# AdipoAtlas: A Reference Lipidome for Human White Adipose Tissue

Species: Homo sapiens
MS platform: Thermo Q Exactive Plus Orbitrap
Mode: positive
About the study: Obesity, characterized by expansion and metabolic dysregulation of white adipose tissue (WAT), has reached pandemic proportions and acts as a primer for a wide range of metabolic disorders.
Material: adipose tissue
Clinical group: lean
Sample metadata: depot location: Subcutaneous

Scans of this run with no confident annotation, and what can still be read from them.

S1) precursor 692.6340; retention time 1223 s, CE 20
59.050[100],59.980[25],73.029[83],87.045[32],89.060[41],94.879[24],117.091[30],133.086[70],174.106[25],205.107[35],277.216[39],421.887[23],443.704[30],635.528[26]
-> C47H82NO2+; most likely C47H78O2 as [M+NH4]+. No structure assigned. (p = 0.71).
Peaks: 277.216 = C18H29O2+; 117.091 = C6H13O2+; 87.045 = C4H7O2+; 73.029 = C3H5O2+; 59.050 = C3H7O+

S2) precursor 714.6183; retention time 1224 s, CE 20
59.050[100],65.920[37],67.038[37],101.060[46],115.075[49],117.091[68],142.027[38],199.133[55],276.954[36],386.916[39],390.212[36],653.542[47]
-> Tentative composition C47H81NNaO2+. Another ion of the same compound would help confirm this. (p = 0.70).
Peaks: 117.091 = C6H13O2+; 115.075 = C6H11O2+; 101.060 = C5H9O2+; 59.050 = C3H7O+

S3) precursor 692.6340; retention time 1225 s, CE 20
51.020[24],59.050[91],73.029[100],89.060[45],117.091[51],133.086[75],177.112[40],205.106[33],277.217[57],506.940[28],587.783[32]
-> C47H82NO2+; most likely C47H78O2 as [M+NH4]+. No structure assigned. (p = 0.72).
Peaks: 277.217 = C18H29O2+; 117.091 = C6H13O2+; 73.029 = C3H5O2+; 59.050 = C3H7O+

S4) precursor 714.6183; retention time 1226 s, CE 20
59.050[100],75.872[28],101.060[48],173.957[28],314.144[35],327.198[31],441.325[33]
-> Tentative composition C47H81NNaO2+. Another ion of the same compound would help confirm this.

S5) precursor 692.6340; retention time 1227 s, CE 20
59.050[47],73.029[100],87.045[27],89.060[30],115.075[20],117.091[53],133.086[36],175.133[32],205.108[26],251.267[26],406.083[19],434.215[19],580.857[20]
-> Tentative composition C47H82NO2+. (p = 0.56).
Ranked candidates for C47H78O2 [M+NH4]+: 6% CCCCCC=CCC=CCC=CCCCCC(=O)OC1CCC2(C)C(=CCC3C2CCC2(C)C(C(C)CCC(CC)C(C)C)CCC32)C1; 5% CCCCCC=CCC=CCC=CCC=CCCCC(=O)OC1CCC2(C)C(CCC3C2CCC2(C)C(C(C)CCCC(C)C)CCC32)C1; 89% other
Peaks: 117.091 = C6H13O2+; 115.075 = C6H11O2+; 87.045 = C4H7O2+; 73.029 = C3H5O2+; 59.050 = C3H7O+

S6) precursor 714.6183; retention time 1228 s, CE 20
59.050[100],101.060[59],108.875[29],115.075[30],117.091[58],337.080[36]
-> Tentative composition C47H81NNaO2+. Another ion of the same compound would help confirm this. (p = 0.68).
Peaks: 117.091 = C6H13O2+; 115.075 = C6H11O2+; 101.060 = C5H9O2+; 59.050 = C3H7O+

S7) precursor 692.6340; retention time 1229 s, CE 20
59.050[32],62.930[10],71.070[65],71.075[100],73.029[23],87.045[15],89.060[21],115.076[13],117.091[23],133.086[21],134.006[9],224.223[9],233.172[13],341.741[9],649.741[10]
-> Tentative composition C47H82NO2+. This scan alone may not settle the call. (p = 0.75).
Peaks: 117.091 = C6H13O2+; 115.076 = C6H11O2+; 87.045 = C4H7O2+; 73.029 = C3H5O2+; 59.050 = C3H7O+

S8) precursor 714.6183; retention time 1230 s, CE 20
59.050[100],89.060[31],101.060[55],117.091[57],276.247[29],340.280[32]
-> Tentative composition C47H81NNaO2+. Another ion of the same compound would help confirm this. (p = 0.66).
Peaks: 117.091 = C6H13O2+; 101.060 = C5H9O2+; 59.050 = C3H7O+

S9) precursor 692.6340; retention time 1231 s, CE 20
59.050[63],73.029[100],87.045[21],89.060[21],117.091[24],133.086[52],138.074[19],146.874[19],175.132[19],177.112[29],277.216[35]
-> Tentative composition C47H82NO2+. (p = 0.56).
Ranked candidates for C47H78O2 [M+NH4]+: 6% CCCCCC=CCC=CCC=CCCCCC(=O)OC1CCC2(C)C(=CCC3C2CCC2(C)C(C(C)CCC(CC)C(C)C)CCC32)C1; 5% CCCCCC=CCC=CCC=CCC=CCCCC(=O)OC1CCC2(C)C(CCC3C2CCC2(C)C(C(C)CCCC(C)C)CCC32)C1; 89% other
Peaks: 277.216 = C18H29O2+; 117.091 = C6H13O2+; 87.045 = C4H7O2+; 73.029 = C3H5O2+; 59.050 = C3H7O+

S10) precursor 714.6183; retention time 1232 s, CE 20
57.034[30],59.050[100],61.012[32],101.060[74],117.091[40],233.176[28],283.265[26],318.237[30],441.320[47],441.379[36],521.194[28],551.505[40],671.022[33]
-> Tentative composition C47H81NNaO2+. Another ion of the same compound would help confirm this. (p = 0.75).
Peaks: 283.265 = C18H35O2+; 117.091 = C6H13O2+; 101.060 = C5H9O2+; 59.050 = C3H7O+; 57.034 = C3H5O+

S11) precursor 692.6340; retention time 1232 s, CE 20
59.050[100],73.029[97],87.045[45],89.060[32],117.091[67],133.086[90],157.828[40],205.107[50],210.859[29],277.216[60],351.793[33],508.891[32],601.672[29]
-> Tentative composition C47H82NO2+. (p = 0.56).
Ranked candidates for C47H78O2 [M+NH4]+: 6% CCCCCC=CCC=CCC=CCCCCC(=O)OC1CCC2(C)C(=CCC3C2CCC2(C)C(C(C)CCC(CC)C(C)C)CCC32)C1; 5% CCCCCC=CCC=CCC=CCC=CCCCC(=O)OC1CCC2(C)C(CCC3C2CCC2(C)C(C(C)CCCC(C)C)CCC32)C1; 89% other
Peaks: 277.216 = C18H29O2+; 117.091 = C6H13O2+; 87.045 = C4H7O2+; 73.029 = C3H5O2+; 59.050 = C3H7O+

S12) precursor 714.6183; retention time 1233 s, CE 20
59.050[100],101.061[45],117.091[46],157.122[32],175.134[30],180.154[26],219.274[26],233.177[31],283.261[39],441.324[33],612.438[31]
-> Tentative composition C47H81NNaO2+. Another ion of the same compound would help confirm this. (p = 0.77).
Peaks: 283.261 = C18H35O2+; 117.091 = C6H13O2+; 101.061 = C5H9O2+; 59.050 = C3H7O+

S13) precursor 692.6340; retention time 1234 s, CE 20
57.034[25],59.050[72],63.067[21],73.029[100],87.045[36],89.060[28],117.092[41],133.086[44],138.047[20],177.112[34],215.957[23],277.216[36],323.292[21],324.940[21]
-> C47H82NO2+; most likely C47H78O2 as [M+NH4]+. No structure assigned. (p = 0.71).
Peaks: 323.292 = C21H39O2+; 277.216 = C18H29O2+; 117.092 = C6H13O2+; 87.045 = C4H7O2+; 73.029 = C3H5O2+; 59.050 = C3H7O+; 57.034 = C3H5O+

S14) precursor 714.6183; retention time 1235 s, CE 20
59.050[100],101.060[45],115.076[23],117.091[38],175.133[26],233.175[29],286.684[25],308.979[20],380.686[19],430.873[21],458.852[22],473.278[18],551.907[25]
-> Tentative composition C47H81NNaO2+. Another ion of the same compound would help confirm this. (p = 0.83).
Peaks: 117.091 = C6H13O2+; 115.076 = C6H11O2+; 101.060 = C5H9O2+; 59.050 = C3H7O+

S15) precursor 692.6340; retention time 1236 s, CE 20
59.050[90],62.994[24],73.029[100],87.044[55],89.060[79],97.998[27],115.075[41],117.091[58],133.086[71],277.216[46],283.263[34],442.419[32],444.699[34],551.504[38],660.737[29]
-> Tentative composition C47H82NO2+. (p = 0.74).
Peaks: 283.263 = C18H35O2+; 277.216 = C18H29O2+; 117.091 = C6H13O2+; 115.075 = C6H11O2+; 87.044 = C4H7O2+; 73.029 = C3H5O2+; 59.050 = C3H7O+

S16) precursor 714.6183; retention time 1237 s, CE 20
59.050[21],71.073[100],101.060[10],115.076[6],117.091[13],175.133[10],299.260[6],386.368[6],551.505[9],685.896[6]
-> Tentative composition C47H81NNaO2+. Another ion of the same compound would help confirm this. (p = 0.80).
Peaks: 117.091 = C6H13O2+; 115.076 = C6H11O2+; 101.060 = C5H9O2+; 59.050 = C3H7O+
